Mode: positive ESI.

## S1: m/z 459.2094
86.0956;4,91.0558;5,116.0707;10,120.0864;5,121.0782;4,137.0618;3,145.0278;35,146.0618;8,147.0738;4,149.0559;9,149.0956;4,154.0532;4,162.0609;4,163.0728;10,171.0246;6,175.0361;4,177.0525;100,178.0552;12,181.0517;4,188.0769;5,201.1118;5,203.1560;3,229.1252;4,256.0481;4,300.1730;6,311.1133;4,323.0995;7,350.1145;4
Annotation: Ion formula probably C24H31N2O7+. A better scan would help confirm this. Much of the strong signal is not assigned to this ion. RT 228 s.

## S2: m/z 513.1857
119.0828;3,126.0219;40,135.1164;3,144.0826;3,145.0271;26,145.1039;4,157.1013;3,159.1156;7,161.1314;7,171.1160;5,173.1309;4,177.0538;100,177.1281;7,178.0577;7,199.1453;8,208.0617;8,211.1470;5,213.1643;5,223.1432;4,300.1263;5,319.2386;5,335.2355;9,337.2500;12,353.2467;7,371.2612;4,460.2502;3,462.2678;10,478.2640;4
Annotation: Low-mass fragments fit 161.1314 C12H17+, 159.1156 C12H15+. RT 259 s.

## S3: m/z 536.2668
126.0203;13,148.0031;100,173.1340;8,199.1446;12,208.0619;14,209.1357;11 = C13H21S+,213.1648;12,227.1460;9 = C13H23OS+,243.1709;7 = C15H24NaO+,319.2431;11,320.2518;7,337.2524;47,338.2566;13,377.2380;8,393.2344;8,395.2550;16 = C24H36NaO3+,411.2454;31,413.2714;30 = C23H41O4S+,462.2654;68,463.2713;37,464.2675;12,480.2878;8,484.2486;48,485.2524;11,500.2109;9,502.2624;35,503.2635;8,520.2673;14
Annotation: Tentatively CC(CCC(=O)NCCS(=O)(=O)O)C1CCC2C3C(O)CC4CC(O)CCC4(C)C3CC(=O)C12C or a related isomer (C26H43NO7S, [M+Na]+). Confidence 0.57. RT 270 s.

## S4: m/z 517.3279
126.0046;11 = C4H2N2O3+•,126.0225;26 = C2H8NO3S+,128.0155;11 = C5H6NOS+,140.0723;14,147.1163;13 = C11H15+,148.0052;13 = C4H6NO3S+,149.1342;13,161.1270;11 = C7H17N2O2+,163.1452;14,175.1469;11 = C13H19+,177.0568;16 = C7H13O3S+,177.1333;11,192.1454;13,201.1631;49 = C15H21+,202.1717;14 = C15H22+•,208.0622;23,211.1509;14 = C13H23S+,215.1819;28 = C13H27S+,227.1320;12,229.1645;11,231.1734;14 = C16H23O+,241.1890;12,321.2570;27,339.2674;53 = C24H35O+,464.2826;100 = C26H42NO4S+ (loss of 2 H2O + NH3),465.2846;34,466.2885;16,486.2656;14
Annotation: Ion formula probably C26H49N2O6S+. Confidence 0.66. RT 296 s.
Chance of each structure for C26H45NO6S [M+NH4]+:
Taurodeoxycholic acid, CC(CCC(=O)NCCS(=O)(=O)O)C1CCC2C3CCC4CC(O)CCC4(C)C3CC(O)C12C (0.28)
CC(CCC(=O)NCCS(=O)(=O)O)C1CCC2C1C(C)CC1C2C(O)CC2CC(O)CCC21C (0.04)
other (0.68)

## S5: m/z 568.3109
110.0717;7,123.0805;11 = C8H11O+,141.0173;7 = C6H5O4+,147.1106;8,151.0753;100 = C9H11O2+,153.0541;9 = C8H9O3+,163.0780;8,175.0738;20 = C11H11O2+,177.0904;8 = C11H13O2+,189.0949;7,191.1037;43,191.1721;6,192.1075;7,198.0915;38 = C13H12NO+,199.0928;12,205.1206;10,215.0644;7,217.0839;6,226.0858;65 = C14H12NO2+,227.0859;19 = C18H11+,229.1550;9,230.0753;6,237.1878;6,291.0842;7 = C15H15O6+,327.1319;7,339.1689;8,367.3829;6,566.2682;8
Annotation: Ion formula probably C29H46NO10+. A better scan would help confirm this. Confidence 0.79. RT 346 s.

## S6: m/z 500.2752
97.0998;4,98.0591;4,105.0013;5,109.0958;4,116.0705;4,119.0890;5,120.0891;4,121.0998;4,125.1310;4,126.0257;4,130.0597;4,149.0210;4,159.0912;5,176.9700;4,176.9936;6,179.1395;4,195.0027;100 = C3H9NaO6P+,196.0096;11,216.1822;4,306.2786;16 = C20H36NO+,414.2053;4
Annotation: Tentatively GP-NAE 18:2, CCCCCC=CCC=CCCCCCCCC(=O)NCCOP(=O)(O)OCC(O)CO or a related isomer (C23H44NO7P, [M+Na]+). Confidence 0.52. RT 362 s.
Chance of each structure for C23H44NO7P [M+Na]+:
GP-NAE 18:2, CCCCCC=CCC=CCCCCCCCC(=O)NCCOP(=O)(O)OCC(O)CO (0.52)
CCCCCC=CCC=CCCCCCCCC(=O)C(CN)OP(=O)(O)OCC(O)CO (0.04)
other (0.44)

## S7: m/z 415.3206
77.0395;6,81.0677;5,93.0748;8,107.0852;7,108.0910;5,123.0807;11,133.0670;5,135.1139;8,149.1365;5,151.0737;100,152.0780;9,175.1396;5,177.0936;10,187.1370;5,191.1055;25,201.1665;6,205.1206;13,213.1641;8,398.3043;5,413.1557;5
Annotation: Likely formula C27H42O3 ([M+H]+, ion C27H43O3+). Much of the strong signal is not assigned to this ion. RT 438 s.

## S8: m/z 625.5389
97.1020;22,107.0863;13,109.0998;22,111.1167;26 = C8H15+,121.1011;26 = C9H13+,123.1158;14 = C9H15+,135.1152;16,139.1110;12 = C9H15O+,147.1165;15 = C11H15+,149.1304;39,161.1314;12 = C12H17+,163.1477;23 = C12H19+,175.1503;13,179.1418;12 = C12H19O+,181.1590;16 = C12H21O+,189.1625;19 = C14H21+,193.1556;14,207.1728;14 = C14H23O+,245.2254;50 = C18H29+,263.2360;100 = C18H31O+,264.2417;19,281.2469;64 = C18H33O2+,282.2501;23,313.2761;34,314.2765;12,540.0149;16,622.0292;98,623.0369;43
Annotation: Ion formula probably C38H73O6+. Confidence 0.67. RT 472 s.

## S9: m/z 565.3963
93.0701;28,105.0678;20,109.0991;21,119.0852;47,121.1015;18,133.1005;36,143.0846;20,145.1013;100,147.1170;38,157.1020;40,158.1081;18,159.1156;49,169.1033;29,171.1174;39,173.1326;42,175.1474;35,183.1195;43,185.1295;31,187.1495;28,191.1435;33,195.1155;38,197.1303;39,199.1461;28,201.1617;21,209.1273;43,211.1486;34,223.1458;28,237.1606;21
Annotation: Low-mass fragments fit 173.1326 C13H17+, 159.1156 C12H15+, 147.1170 C11H15+, 145.1013 C11H13+, 143.0846 C11H11+, 133.1005 C10H13+, 121.1015 C9H13+, 119.0852 C9H11+, 93.0701 C7H9+. RT 570 s.

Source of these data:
Source: Mus musculus
Mass spectrometer: maXis
Preparation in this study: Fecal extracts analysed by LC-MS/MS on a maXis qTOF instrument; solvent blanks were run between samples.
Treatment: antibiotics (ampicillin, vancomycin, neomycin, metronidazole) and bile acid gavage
Material: feces
Time: week 2, t=0
Method: maXis qTOF, LC-MS/MS
Project: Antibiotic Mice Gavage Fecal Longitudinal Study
